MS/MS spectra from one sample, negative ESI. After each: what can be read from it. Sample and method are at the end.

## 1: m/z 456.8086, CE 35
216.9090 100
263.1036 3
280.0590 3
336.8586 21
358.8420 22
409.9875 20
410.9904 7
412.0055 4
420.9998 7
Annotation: Reads as inorganic or metal-containing ion. Estimated probability 0.80.

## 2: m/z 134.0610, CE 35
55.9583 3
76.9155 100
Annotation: Ion formula probably C8H8NO-. This scan alone may not settle the call. Some main peaks are unassigned, so the spectrum may be mixed.

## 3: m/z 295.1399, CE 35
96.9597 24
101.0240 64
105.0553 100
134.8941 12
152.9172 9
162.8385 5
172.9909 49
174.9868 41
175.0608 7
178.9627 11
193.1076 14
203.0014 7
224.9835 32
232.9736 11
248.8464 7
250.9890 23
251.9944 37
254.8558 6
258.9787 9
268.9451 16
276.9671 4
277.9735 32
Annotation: Peaks explained: 193.1076 C8H17O5-, 175.0608 C7H11O5-, 105.0553 C4H9O3-, 101.0240 C4H5O3-. Ion formula probably C12H23O8-. Some main peaks are unassigned, so the spectrum may be mixed.
